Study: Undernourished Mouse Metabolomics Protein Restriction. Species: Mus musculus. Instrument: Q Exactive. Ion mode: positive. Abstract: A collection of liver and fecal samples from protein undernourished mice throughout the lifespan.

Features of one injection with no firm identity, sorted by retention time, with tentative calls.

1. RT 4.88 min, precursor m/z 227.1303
over 60%: 123.0817 [C8H11O+ (loss of C4H8O3)] 111.0451 [C6H7O2+ (loss of C6H12O2)]
25 to 60%: 227.1291 [C12H19O4+ (precursor)] 191.1087 [C12H15O2+ (loss of 2 H2O)] 181.1234 [C11H17O2+ (loss of CH2O2)] 169.0878 [C9H13O3+ (loss of C3H6O)] 163.1134 [C11H15O+ (loss of CH2O2 + H2O)] 153.1289 [C10H17O+ (loss of C2H2O3)] 149.0976 [C10H13O+ (loss of C2H6O3)] 121.1026 [C9H13+ (loss of C3H6O4)] 111.0817 [C7H11O+ (loss of C5H8O3)] 107.0865 [C8H11+ (loss of C4H8O4)] 93.0709 [C7H9+ (loss of C5H10O4)] 83.0497 [C5H7O+ (loss of C7H12O3)] 67.0549 [C5H7+ (loss of C7H12O4)]
5 to 25%: 173.0972 [C12H13O+ (loss of 3 H2O)] 167.1081 [C10H15O2+ (loss of C2H4O2)] 145.1025 [C11H13+ (loss of CH6O4)] 135.1182 [C10H15+ (loss of C2H4O4)] 135.0816 [C9H11O+ (loss of C3H8O3)] 119.0865 [C9H11+ (loss of C3H8O4)] 113.0606 [C6H9O2+ (loss of C6H10O2)] 109.0658 [C7H9O+ (loss of C5H10O3)] 105.0711 [C8H9+ (loss of C4H10O4)] 97.0655 [C6H9O+ (loss of C6H10O3)] 95.0867 [C7H11+ (loss of C5H8O4)] 81.0705 [C6H9+ (loss of C6H10O4)] 55.0551 [C4H7+ (loss of C8H12O4)]
Result: C12H19O4+; most likely C12H18O4 as [M+H]+. No structure assigned. A better scan would help confirm this.

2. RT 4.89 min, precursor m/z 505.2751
over 60%: 505.2742 [C30H37N2O5+ (precursor)] 399.2313 168.1035 [C9H14NO2+] 107.0502 [C7H7O+]
25 to 60%: 293.1886 275.1779 274.1462 [C16H20NO3+] 150.0928 [C9H12NO+] 108.0819 [C7H10N+]
5 to 25%: 272.1304 [C16H18NO3+] 233.1668 [C14H21N2O+] 214.1246 [C14H16NO+] 180.1036 [C10H14NO2+] 166.0880 [C9H12NO2+] 126.0926 [C7H12NO+] 83.0864 [C6H11+]
up to 5%: 339.2088 167.0953 55.0551 [C4H7+]
Result: Best ion formula, uncertain: C30H37N2O5+.

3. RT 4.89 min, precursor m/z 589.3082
over 60%: 343.1683
25 to 60%: 589.3071 [C33H41N4O6+ (precursor)]
5 to 25%: 211.1246 [C14H15N2+] 164.0722 [C9H10NO2+] 136.0772 [C8H10NO+]
up to 5%: 283.1470 225.1411 [C15H17N2+]
Result: Tentatively C=CC1=C(C)C(CC2=NC(=Cc3[nH]c(CC4NC(=O)C(C)=C4CC)c(C)c3CCC(=O)O)C(CCC(=O)O)=C2C)NC1=O (C33H40N4O6, [M+H]+).
Candidates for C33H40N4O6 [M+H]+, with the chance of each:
  0.64 C=CC1=C(C)C(CC2=NC(=Cc3[nH]c(CC4NC(=O)C(C)=C4CC)c(C)c3CCC(=O)O)C(CCC(=O)O)=C2C)NC1=O
  0.36 not listed

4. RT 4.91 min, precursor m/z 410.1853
over 60%: 107.0502 [C7H7O+]
25 to 60%: 213.0929 [C14H13O2+ (loss of C6H15NO6)]
5 to 25%: 119.0505 [C8H7O+]
up to 5%: 91.0550 [C7H7+]
Result: C20H28NO8+; most likely C20H24O8 as [M+NH4]+. No structure assigned. A better scan would help confirm this.

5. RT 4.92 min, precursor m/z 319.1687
over 60%: 166.0879 [C9H12NO2+ (loss of C8H11NO2)] 148.0771 [C9H10NO+ (loss of C8H13NO3)]
25 to 60%: 194.0830 [C10H12NO3+ (loss of C7H11NO)]
5 to 25%: 319.1664 [C17H23N2O4+ (precursor)] 301.1572 [C17H21N2O3+ (loss of H2O)] 273.1620 [C16H21N2O2+ (loss of CH2O2)] 176.0723 [C10H10NO2+ (loss of C7H13NO2)] 136.0767 [C8H10NO+ (loss of C9H13NO3)] 134.0614 [C8H8NO+ (loss of C9H15NO3)] 132.0819 [C9H10N+ (loss of C8H13NO4)] 124.0769 [C7H10NO+ (loss of C10H13NO3)] 106.0661 [C7H8N+]
up to 5%: 291.1729 [C16H23N2O3+ (loss of CO)] 135.0692
Result: C17H23N2O4+; most likely C17H22N2O4 as [M+H]+. No structure assigned. A better scan would help confirm this.

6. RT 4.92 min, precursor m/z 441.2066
over 60%: 177.0563 [C10H9O3+ feruloyl acylium]
25 to 60%: 265.1569 145.0298 [C9H5O2+]
5 to 25%: 441.2053 [C24H29N2O6+ (precursor)] 149.0614 [C9H9O2+] 117.0347 [C8H5O+]
up to 5%: 89.0394 [C7H5+]
Result: Likely Diferuloyl putrescine, COc1cc(C=CC(=O)NCCCCNC(=O)C=Cc2ccc(O)c(OC)c2)ccc1O (C24H28N2O6, [M+H]+). Class: Cinnamic acids and derivatives. A better scan would help confirm this.
Candidates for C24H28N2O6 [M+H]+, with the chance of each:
  0.75 Diferuloyl putrescine, COc1cc(C=CC(=O)NCCCCNC(=O)C=Cc2ccc(O)c(OC)c2)ccc1O
  0.25 not listed

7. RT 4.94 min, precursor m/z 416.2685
over 60%: 363.2195 [C21H31O5+ (loss of 2 H2O + NH3)]
25 to 60%: 299.2034 [C20H27O2+ (loss of CH11NO5)] 281.1923 [C20H25O+ (loss of CH13NO6)]
5 to 25%: 381.2295 [C21H33O6+ (loss of H2O + NH3)] 345.2093 [C21H29O4+ (loss of H9NO3)] 344.3280 327.1975 [C21H27O3+ (loss of H11NO4)] 305.1784 [C18H25O4+ (loss of C3H13NO3)] 287.1667 [C18H23O3+ (loss of C3H15NO4)] 281.2210 269.1558 [C18H21O2+ (loss of C3H17NO5)] 241.1595 223.1512 199.1505 [C15H19+] 197.1344 [C15H17+] 147.1183 [C11H15+] 145.1028 [C11H13+] 139.0764 [C8H11O2+] 119.0872 [C9H11+] 111.0814 [C7H11O+] 107.0865 [C8H11+] 105.0706 [C8H9+] 95.0864 [C7H11+] 93.0706 [C7H9+] 91.0550 [C7H7+]
Result: C21H38NO7+; most likely C21H34O7 as [M+NH4]+. No structure assigned.

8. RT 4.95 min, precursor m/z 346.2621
over 60%: 60.0452
25 to 60%: 346.2607 [C18H36NO5+ (precursor)]
5 to 25%: 322.8499 311.0961 293.2143 [C18H29O3+ (loss of 2 H2O + NH3)] 293.0834 283.1011 275.2031 [C18H27O2+ (loss of H9NO3)] 217.0521 169.0883 147.1182 [C11H15+ (loss of C7H21NO5)] 145.1028 [C11H13+] 139.1131 [C9H15O+] 133.1022 [C10H13+] 125.0973 [C8H13O+] 122.9460 111.0451 [C6H7O2+] 109.1020 [C8H13+] 109.0663 [C7H9O+] 107.0865 [C8H11+] 105.0709 [C8H9+] 95.0865 [C7H11+] 93.0704 [C7H9+] 92.9656 81.0706 [C6H9+] 69.0708 [C5H9+] 67.0550 [C5H7+] 55.0550 [C4H7+]
Result: The ion is C18H36NO5+. A better scan would help confirm this.

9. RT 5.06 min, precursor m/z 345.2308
over 60%: 291.1982 [C18H27O3+ (loss of 3 H2O)]
25 to 60%: 123.0816 [C8H11O+]
5 to 25%: 309.2102 273.1866 [C18H25O2+ (loss of H8O4)] 149.0972 [C10H13O+ (loss of C8H20O5)] 135.0818 [C9H11O+] 131.0868 [C10H11+] 127.0764 [C7H11O2+] 121.1024 [C9H13+] 121.0664 [C8H9O+] 119.0867 [C9H11+] 109.0660 [C7H9O+] 107.0869 [C8H11+] 107.0500 [C7H7O+] 105.0712 [C8H9+] 99.0813 [C6H11O+] 97.1022 [C7H13+] 97.0655 [C6H9O+] 95.0865 [C7H11+] 95.0500 [C6H7O+] 93.0708 [C7H9+] 81.0706 [C6H9+] 81.0345 [C5H5O+] 79.0551 [C6H7+] 69.0706 [C5H9+] 67.0552 [C5H7+] 57.0343 [C3H5O+] 55.0551 [C4H7+]
Result: C18H33O6+; most likely C18H32O6 as [M+H]+. No structure assigned.
Candidates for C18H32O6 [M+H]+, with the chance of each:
  0.07 delta14-10-PhytoF, CCC(O)C=CC1OC(C(O)CCCCCCCC(=O)O)CC1O
  0.06 FA 18:2+4O, CCC(O)C1CC(O)C(C=CC(O)CCCCCCCC(=O)O)O1
  0.04 delta10-13-PhytoF, CCC1OC(C(O)C=CC(O)CCCCCCCC(=O)O)CC1O
  0.04 delta14-9-PhytoF, CCC(O)C=CC(O)C1CC(O)C(CCCCCCCC(=O)O)O1
  0.79 not listed

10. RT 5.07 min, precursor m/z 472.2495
over 60%: 180.1037 [C10H14NO2+]
25 to 60%: 347.1627
5 to 25%: 472.2468 [C25H34N3O6+ (precursor)] 303.1741 168.0671 [C8H10NO3+] 124.0770 [C7H10NO+] 120.0817 [C8H10N+] 108.0454 [C6H6NO+]
up to 5%: 316.3703
Result: Best ion formula, uncertain: C25H34N3O6+. A better scan would help confirm this.

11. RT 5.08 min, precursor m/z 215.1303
over 60%: 97.0658 [C6H9O+ (loss of C5H10O3)]
25 to 60%: 99.0449 [C5H7O2+ (loss of C6H12O2)]
5 to 25%: 123.0817 [C8H11O+ (loss of C3H8O3)] 109.1020 [C8H13+ (loss of C3H6O4)] 105.0709 [C8H9+ (loss of C3H10O4)] 101.0605 [C5H9O2+ (loss of C6H10O2)] 95.0866 [C7H11+ (loss of C4H8O4)] 79.0549 [C6H7+ (loss of C5H12O4)] 74.0971 69.0706 [C5H9+ (loss of C6H10O4)] 59.0498 [C3H7O+ (loss of C8H12O3)] 57.0343 [C3H5O+ (loss of C8H14O3)] 55.0550 [C4H7+ (loss of C7H12O4)]
up to 5%: 197.0170 133.1032 115.0761 [C6H11O2+ (loss of C5H8O2)] 111.0829 83.0496 [C5H7O+ (loss of C6H12O3)] 67.0550 [C5H7+ (loss of C6H12O4)]
Result: Best ion formula, uncertain: C11H19O4+. A better scan would help confirm this.

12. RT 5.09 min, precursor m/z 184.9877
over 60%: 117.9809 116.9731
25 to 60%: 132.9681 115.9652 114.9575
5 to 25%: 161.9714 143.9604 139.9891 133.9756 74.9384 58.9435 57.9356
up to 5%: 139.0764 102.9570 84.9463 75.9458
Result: Reads as inorganic or metal-containing ion.

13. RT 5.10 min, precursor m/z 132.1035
over 60%: 86.0972 [C5H12N+ (loss of CH2O2)]
5 to 25%: 98.0083 97.0106 89.0028 88.0050
up to 5%: 115.9652 69.0706 [C5H9+ (loss of CH5NO2)]
Result: C6H14NO2+; most likely C6H13NO2 as [M+H]+. No structure assigned. A better scan would help confirm this.
Candidates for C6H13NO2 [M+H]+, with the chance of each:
  0.11 Leucine, CC(C)CC(N)C(=O)O
  0.05 Isoleucine, CCC(C)C(N)C(=O)O
  0.03 Norleucine, CCCCC(N)C(=O)O
  0.81 not listed

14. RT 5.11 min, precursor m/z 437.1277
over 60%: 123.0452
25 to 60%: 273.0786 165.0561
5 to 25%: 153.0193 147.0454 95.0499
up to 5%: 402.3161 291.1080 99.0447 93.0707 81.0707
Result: Formula candidates: C17H25O13+ (score 0.21, explains 89%); C21H25O8S+ (score 0.14, explains 89%).

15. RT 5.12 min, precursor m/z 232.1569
over 60%: 97.0657 [C6H9O+ (loss of C5H13NO3)]
5 to 25%: 215.1300 [C11H19O4+ (loss of NH3)] 137.0972 [C9H13O+ (loss of C2H9NO3)] 123.0819 [C8H11O+ (loss of C3H11NO3)] 109.1025 [C8H13+ (loss of C3H9NO4)] 101.0606 [C5H9O2+ (loss of C6H13NO2)] 99.0449 [C5H7O2+ (loss of C6H15NO2)] 95.0863 [C7H11+ (loss of C4H11NO4)] 79.0550 [C6H7+ (loss of C5H15NO4)] 69.0706 [C5H9+ (loss of C6H13NO4)] 59.0499 [C3H7O+ (loss of C8H15NO3)] 57.0343 [C3H5O+ (loss of C8H17NO3)] 55.0550 [C4H7+ (loss of C7H15NO4)]
up to 5%: 115.0764 [C6H11O2+ (loss of C5H11NO2)]
Result: C11H22NO4+; most likely C11H18O4 as [M+NH4]+. No structure assigned. A better scan would help confirm this.

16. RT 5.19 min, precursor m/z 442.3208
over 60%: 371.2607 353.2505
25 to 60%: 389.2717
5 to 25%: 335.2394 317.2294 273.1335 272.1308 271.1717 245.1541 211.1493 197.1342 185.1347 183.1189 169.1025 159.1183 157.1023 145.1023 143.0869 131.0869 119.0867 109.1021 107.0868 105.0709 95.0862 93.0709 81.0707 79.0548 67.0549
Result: By mass alone: 109.1021 C8H13+, 107.0868 C8H11+, 95.0862 C7H11+, 93.0709 C7H9+, 81.0707 C6H9+, 79.0548 C6H7+, 67.0549 C5H7+. Formula candidates: C24H44NO6+ (score 0.11, explains 91%).

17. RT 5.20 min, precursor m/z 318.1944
over 60%: 99.0449 [C5H7O2+] 97.0657 [C6H9O+]
25 to 60%: 157.0875 [C8H13O3+ (loss of C7H15NO3)] 115.0765 [C6H11O2+] 101.0606 [C5H9O2+]
5 to 25%: 318.1940 [C15H28NO6+ (precursor)] 301.1669 [C15H25O6+ (loss of NH3)] 207.1043 183.1035 [C10H15O3+ (loss of C5H13NO3)] 165.0927 [C10H13O2+ (loss of C5H15NO4)] 155.1083 [C9H15O2+ (loss of C6H13NO4)] 143.0724 137.0973 [C9H13O+ (loss of C6H15NO5)] 125.0611 [C7H9O2+ (loss of C8H19NO4)] 123.0816 [C8H11O+ (loss of C7H17NO5)] 113.0607 [C6H9O2+] 111.0818 [C7H11O+] 109.1022 [C8H13+] 109.0660 [C7H9O+] 99.0815 [C6H11O+] 95.0863 [C7H11+] 81.0705 [C6H9+] 73.0656 [C4H9O+] 69.0705 [C5H9+] 67.0550 [C5H7+] 59.0500 [C3H7O+] 57.0341 [C3H5O+] 55.0550 [C4H7+]
Result: C15H28NO6+; most likely C15H24O6 as [M+NH4]+. No structure assigned. A better scan would help confirm this.

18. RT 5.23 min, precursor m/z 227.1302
over 60%: 227.1295 [C12H19O4+ (precursor)]
25 to 60%: 163.1132 [C11H15O+ (loss of CH2O2 + H2O)] 135.1182 [C10H15+ (loss of C2H4O4)] 95.0864 [C7H11+ (loss of C5H8O4)] 93.0709 [C7H9+ (loss of C5H10O4)]
5 to 25%: 181.1240 [C11H17O2+ (loss of CH2O2)] 169.0872 [C9H13O3+ (loss of C3H6O)] 145.1025 [C11H13+ (loss of CH6O4)] 123.0815 [C8H11O+ (loss of C4H8O3)] 121.1024 [C9H13+ (loss of C3H6O4)] 119.0865 [C9H11+ (loss of C3H8O4)] 117.0707 [C9H9+ (loss of C3H10O4)] 109.0657 [C7H9O+ (loss of C5H10O3)] 107.0866 [C8H11+ (loss of C4H8O4)] 107.0500 [C7H7O+ (loss of C5H12O3)] 105.0708 [C8H9+ (loss of C4H10O4)] 95.0499 [C6H7O+ (loss of C6H12O3)] 91.0549 [C7H7+ (loss of C5H12O4)] 83.0862 [C6H11+ (loss of C6H8O4)] 81.0706 [C6H9+ (loss of C6H10O4)] 81.0341 [C5H5O+ (loss of C7H14O3)] 79.0549 [C6H7+ (loss of C6H12O4)] 69.0704 [C5H9+ (loss of C7H10O4)] 67.0549 [C5H7+ (loss of C7H12O4)] 55.0550 [C4H7+ (loss of C8H12O4)]
up to 5%: 121.0657 [C8H9O+ (loss of C4H10O3)] 111.0453 [C6H7O2+ (loss of C6H12O2)] 99.0450 [C5H7O2+ (loss of C7H12O2)]
Result: C12H19O4+; most likely C12H18O4 as [M+H]+. No structure assigned. A better scan would help confirm this.

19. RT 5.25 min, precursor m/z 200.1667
over 60%: 128.9519 95.0864 [C7H11+ (loss of C4H11NO2)] 81.0706 [C6H9+ (loss of C5H13NO2)]
25 to 60%: 147.1185 [C11H15+ (loss of 2 H2O + NH3)] 146.9628 135.9467 85.0656 [C5H9O+ (loss of C6H13NO)] 67.0549 [C5H7+ (loss of C6H15NO2)] 55.9352
5 to 25%: 183.1400 [C11H19O2+ (loss of NH3)] 176.9736 165.1287 [C11H17O+ (loss of H2O + NH3)] 158.9629 153.9576 123.1183 [C9H15+ (loss of C2H7NO2)] 119.0865 [C9H11+ (loss of C2H11NO2)] 107.9513 105.0708 [C8H9+ (loss of C3H13NO2)] 90.9484 89.9408 88.9692 83.0863 [C6H11+ (loss of C5H11NO2)] 79.0548 [C6H7+ (loss of C5H15NO2)] 74.0972 72.9379 71.0499 [C4H7O+ (loss of C7H15NO)] 69.0707 [C5H9+ (loss of C6H13NO2)] 55.0550 [C4H7+ (loss of C7H15NO2)]
Result: The ion is C11H22NO2+. A better scan would help confirm this.
